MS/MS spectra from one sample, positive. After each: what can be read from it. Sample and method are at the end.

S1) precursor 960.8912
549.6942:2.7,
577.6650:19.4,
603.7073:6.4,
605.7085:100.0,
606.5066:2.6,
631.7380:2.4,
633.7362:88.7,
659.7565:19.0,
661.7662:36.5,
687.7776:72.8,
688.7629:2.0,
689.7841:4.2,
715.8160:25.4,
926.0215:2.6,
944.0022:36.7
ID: Best ion formula, uncertain: C61H118NO6+. Retention time: 4374 s.

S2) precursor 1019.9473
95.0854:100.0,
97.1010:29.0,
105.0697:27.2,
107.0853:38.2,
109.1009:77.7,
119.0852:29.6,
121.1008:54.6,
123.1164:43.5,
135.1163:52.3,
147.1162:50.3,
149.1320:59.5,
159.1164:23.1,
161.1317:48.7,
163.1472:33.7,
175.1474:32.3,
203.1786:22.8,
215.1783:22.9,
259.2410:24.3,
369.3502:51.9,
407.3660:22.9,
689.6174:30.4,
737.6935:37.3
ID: Low-mass fragments fit 161.1317 C12H17+, 159.1164 C12H15+, 149.1320 C11H17+, 147.1162 C11H15+, 135.1163 C10H15+, 123.1164 C9H15+, 121.1008 C9H13+, 119.0852 C9H11+, 109.1009 C8H13+, 107.0853 C8H11+, 105.0697 C8H9+, 97.1010 C7H13+, 95.0854 C7H11+. Retention time: 4377 s.

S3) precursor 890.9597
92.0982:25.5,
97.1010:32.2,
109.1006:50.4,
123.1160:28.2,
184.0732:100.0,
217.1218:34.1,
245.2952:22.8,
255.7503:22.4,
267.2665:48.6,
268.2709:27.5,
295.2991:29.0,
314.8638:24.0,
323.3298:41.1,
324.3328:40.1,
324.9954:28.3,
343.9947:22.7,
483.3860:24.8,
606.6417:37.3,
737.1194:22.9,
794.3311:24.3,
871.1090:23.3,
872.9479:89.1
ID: Neutral losses: H2O to 872.9479. Low-mass fragments fit 109.1006 C8H13+, 97.1010 C7H13+. Retention time: 4384 s.

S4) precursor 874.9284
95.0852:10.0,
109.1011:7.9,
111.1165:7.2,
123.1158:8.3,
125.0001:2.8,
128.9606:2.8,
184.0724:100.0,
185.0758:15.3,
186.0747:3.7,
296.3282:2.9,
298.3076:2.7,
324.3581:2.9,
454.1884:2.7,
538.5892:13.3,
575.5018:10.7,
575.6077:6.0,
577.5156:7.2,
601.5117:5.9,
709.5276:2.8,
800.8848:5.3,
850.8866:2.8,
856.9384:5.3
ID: Low-mass fragments fit 111.1165 C8H15+, 109.1011 C8H13+, 95.0852 C7H11+. Retention time: 4387 s.

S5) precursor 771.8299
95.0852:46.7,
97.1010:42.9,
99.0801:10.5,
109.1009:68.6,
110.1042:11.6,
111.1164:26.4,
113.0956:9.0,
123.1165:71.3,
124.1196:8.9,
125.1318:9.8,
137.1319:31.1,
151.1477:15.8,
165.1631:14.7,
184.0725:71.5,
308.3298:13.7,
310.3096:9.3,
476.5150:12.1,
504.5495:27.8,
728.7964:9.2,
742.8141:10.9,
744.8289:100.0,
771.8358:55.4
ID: Low-mass fragments fit 165.1631 C12H21+, 151.1477 C11H19+, 137.1319 C10H17+, 125.1318 C9H17+, 123.1165 C9H15+, 111.1164 C8H15+, 109.1009 C8H13+, 97.1010 C7H13+, 95.0852 C7H11+. Retention time: 4391 s.

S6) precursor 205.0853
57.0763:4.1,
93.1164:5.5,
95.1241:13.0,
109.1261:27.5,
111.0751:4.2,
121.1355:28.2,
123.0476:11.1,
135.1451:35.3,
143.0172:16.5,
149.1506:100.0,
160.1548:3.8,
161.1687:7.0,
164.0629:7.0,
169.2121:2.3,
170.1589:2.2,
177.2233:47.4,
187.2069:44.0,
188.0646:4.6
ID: Composition C12H13O3+; not identified further. This scan alone may not settle the call. Much of the strong signal is not assigned to this ion. Retention time: 4393 s.

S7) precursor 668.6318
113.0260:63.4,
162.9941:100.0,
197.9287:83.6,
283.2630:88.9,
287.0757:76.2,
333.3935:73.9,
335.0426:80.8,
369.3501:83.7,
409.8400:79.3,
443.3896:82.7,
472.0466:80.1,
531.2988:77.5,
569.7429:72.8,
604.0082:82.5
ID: Best ion formula, uncertain: C45H82NO2+. Retention time: 4393 s.

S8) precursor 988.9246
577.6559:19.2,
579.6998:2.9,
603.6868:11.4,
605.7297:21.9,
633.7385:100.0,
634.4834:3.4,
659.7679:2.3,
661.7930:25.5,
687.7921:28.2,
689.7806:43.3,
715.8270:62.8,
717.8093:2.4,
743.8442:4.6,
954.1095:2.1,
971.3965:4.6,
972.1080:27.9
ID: Best ion formula, uncertain: C63H122NO6+. Retention time: 4404 s.

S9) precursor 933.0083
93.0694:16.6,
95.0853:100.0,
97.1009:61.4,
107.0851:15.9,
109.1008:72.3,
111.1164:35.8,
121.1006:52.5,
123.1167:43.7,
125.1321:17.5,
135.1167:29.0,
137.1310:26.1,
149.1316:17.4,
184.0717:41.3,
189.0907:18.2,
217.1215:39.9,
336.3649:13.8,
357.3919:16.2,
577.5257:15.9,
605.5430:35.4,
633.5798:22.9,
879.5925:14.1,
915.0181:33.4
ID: Low-mass fragments fit 135.1167 C10H15+, 125.1321 C9H17+, 123.1167 C9H15+, 121.1006 C9H13+, 111.1164 C8H15+, 109.1008 C8H13+, 107.0851 C8H11+, 97.1009 C7H13+, 95.0853 C7H11+, 93.0694 C7H9+. Retention time: 4404 s.

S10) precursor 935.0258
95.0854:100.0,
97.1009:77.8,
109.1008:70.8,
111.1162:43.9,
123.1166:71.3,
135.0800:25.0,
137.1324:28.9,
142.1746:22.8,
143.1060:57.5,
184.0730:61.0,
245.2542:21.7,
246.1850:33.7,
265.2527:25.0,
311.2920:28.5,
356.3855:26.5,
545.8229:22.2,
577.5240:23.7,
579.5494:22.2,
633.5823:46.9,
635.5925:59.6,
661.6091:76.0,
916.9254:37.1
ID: Low-mass fragments fit 137.1324 C10H17+, 123.1166 C9H15+, 111.1162 C8H15+, 109.1008 C8H13+, 97.1009 C7H13+, 95.0854 C7H11+. Retention time: 4407 s.

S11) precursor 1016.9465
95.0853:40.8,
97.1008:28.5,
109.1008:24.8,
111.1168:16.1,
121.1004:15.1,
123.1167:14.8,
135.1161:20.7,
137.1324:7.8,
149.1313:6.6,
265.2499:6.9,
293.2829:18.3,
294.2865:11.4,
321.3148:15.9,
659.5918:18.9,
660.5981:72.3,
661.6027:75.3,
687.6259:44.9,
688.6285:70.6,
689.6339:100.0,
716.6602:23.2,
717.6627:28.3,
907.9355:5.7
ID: Low-mass fragments fit 137.1324 C10H17+, 135.1161 C10H15+, 123.1167 C9H15+, 121.1004 C9H13+, 111.1168 C8H15+, 109.1008 C8H13+, 97.1008 C7H13+, 95.0853 C7H11+. Retention time: 4409 s.

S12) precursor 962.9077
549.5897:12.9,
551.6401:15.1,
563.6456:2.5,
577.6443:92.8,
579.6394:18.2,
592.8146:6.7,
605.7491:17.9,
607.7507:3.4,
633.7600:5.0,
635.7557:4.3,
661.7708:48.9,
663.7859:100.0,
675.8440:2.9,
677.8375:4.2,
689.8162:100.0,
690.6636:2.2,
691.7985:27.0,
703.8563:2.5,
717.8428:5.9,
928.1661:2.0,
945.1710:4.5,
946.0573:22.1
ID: Best ion formula, uncertain: C61H120NO6+. Retention time: 4411 s.

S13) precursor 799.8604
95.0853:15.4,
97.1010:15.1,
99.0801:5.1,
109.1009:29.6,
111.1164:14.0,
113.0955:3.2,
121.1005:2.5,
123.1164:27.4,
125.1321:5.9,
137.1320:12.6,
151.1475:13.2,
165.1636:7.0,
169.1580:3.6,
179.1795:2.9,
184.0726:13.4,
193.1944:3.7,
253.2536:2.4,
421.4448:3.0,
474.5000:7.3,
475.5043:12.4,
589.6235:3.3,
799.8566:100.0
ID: Low-mass fragments fit 165.1636 C12H21+, 151.1475 C11H19+, 137.1320 C10H17+, 125.1321 C9H17+, 123.1164 C9H15+, 121.1005 C9H13+, 111.1164 C8H15+, 109.1009 C8H13+, 97.1010 C7H13+, 95.0853 C7H11+. Retention time: 4411 s.

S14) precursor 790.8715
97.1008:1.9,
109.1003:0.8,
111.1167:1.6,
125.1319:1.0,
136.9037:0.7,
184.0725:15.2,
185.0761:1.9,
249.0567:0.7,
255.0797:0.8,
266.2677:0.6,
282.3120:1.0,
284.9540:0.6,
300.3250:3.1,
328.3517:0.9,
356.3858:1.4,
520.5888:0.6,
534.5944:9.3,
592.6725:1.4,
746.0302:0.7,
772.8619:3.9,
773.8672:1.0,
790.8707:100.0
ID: Neutral losses: H2O to 772.8619. Low-mass fragments fit 125.1319 C9H17+, 111.1167 C8H15+, 97.1008 C7H13+. Retention time: 4413 s.

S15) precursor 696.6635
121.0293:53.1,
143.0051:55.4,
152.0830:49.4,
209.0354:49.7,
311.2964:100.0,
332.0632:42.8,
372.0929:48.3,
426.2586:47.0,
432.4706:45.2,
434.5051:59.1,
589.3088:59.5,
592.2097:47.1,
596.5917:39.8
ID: Best ion formula, uncertain: C47H86NO2+. Retention time: 4417 s.

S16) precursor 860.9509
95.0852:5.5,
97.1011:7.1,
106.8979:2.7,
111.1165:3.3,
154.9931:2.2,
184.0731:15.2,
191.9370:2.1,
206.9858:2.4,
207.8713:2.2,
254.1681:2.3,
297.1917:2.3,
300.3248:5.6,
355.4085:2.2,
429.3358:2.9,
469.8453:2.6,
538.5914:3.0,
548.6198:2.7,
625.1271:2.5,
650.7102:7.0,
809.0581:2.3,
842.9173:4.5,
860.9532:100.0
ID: Low-mass fragments fit 111.1165 C8H15+, 97.1011 C7H13+, 95.0852 C7H11+. Retention time: 4418 s.

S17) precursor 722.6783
95.0852:7.3 <C7H11+>,
97.1018:9.0 <C7H13+>,
121.0644:11.6 <C8H9O+>,
123.1157:12.6 <C9H15+>,
133.0855:18.9,
184.0727:9.8,
247.2047:30.2 <C17H27O+>,
252.8014:7.3,
282.3185:12.8,
291.2307:10.4 <C19H31O2+>,
296.3300:13.7 <C20H42N+>,
324.3593:7.9 <C22H46N+>,
326.3450:6.7,
338.3767:50.8 <C23H48N+>,
344.3502:11.5 <C21H46NO2+>,
352.3926:24.4 <C24H50N+>,
422.3257:7.3,
576.6412:72.5 <C40H82N+>,
604.6733:15.0,
624.6414:21.3 <C44H82N+ (C5H6O2 lost)>,
625.6484:9.1,
632.7036:100.0
ID: Best ion formula, uncertain: C49H88NO2+. This scan alone may not settle the call. Retention time: 4426 s.

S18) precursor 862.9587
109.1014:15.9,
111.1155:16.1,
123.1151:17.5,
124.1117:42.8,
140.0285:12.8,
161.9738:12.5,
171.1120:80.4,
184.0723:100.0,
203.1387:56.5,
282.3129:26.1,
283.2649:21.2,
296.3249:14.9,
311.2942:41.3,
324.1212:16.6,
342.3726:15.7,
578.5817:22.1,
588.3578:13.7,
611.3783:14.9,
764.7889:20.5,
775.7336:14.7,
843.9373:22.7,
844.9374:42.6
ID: Low-mass fragments fit 124.1117 C8H14N+, 111.1155 C8H15+, 109.1014 C8H13+. Retention time: 4427 s.

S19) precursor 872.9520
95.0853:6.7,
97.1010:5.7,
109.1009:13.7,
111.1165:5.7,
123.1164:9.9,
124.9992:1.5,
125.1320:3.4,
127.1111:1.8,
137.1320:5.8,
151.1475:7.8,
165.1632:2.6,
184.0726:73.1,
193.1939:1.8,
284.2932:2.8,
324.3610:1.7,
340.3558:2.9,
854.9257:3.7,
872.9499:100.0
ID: Low-mass fragments fit 151.1475 C11H19+, 137.1320 C10H17+, 123.1164 C9H15+, 111.1165 C8H15+, 109.1009 C8H13+, 97.1010 C7H13+, 95.0853 C7H11+. Retention time: 4432 s.

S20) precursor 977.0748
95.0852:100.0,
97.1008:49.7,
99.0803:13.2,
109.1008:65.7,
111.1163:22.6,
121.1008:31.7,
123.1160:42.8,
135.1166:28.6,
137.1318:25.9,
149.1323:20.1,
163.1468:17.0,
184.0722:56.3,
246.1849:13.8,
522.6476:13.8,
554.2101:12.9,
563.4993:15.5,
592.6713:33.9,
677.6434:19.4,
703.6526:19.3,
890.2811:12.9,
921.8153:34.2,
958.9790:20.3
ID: Low-mass fragments fit 149.1323 C11H17+, 137.1318 C10H17+, 135.1166 C10H15+, 121.1008 C9H13+, 111.1163 C8H15+, 109.1008 C8H13+, 97.1008 C7H13+, 95.0852 C7H11+. Retention time: 4433 s.

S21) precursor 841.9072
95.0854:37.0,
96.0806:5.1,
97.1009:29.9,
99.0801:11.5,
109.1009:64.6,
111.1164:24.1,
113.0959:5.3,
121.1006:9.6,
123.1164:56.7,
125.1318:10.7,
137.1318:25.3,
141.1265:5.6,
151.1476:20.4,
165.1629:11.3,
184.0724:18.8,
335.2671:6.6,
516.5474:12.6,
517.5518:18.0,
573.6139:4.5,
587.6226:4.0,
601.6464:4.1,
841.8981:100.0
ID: Low-mass fragments fit 151.1476 C11H19+, 137.1318 C10H17+, 125.1318 C9H17+, 123.1164 C9H15+, 121.1006 C9H13+, 111.1164 C8H15+, 109.1009 C8H13+, 97.1009 C7H13+, 96.0806 C6H10N+, 95.0854 C7H11+. Retention time: 4445 s.

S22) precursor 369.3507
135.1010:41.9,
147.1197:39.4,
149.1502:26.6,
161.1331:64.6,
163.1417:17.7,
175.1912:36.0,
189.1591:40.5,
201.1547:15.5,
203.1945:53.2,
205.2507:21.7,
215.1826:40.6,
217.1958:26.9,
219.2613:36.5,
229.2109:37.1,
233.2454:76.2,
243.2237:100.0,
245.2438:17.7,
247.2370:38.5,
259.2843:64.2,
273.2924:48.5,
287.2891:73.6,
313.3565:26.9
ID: Best ion formula, uncertain: C27H45+. This scan alone may not settle the call. Much of the strong signal is not assigned to this ion. Retention time: 4450 s.

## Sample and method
Source: Homo sapiens
Instrument: LTQ Orbitrap Velos
Treatment: mock infection (control)
Time: 12 h
Material: primary lung fibroblasts
Method: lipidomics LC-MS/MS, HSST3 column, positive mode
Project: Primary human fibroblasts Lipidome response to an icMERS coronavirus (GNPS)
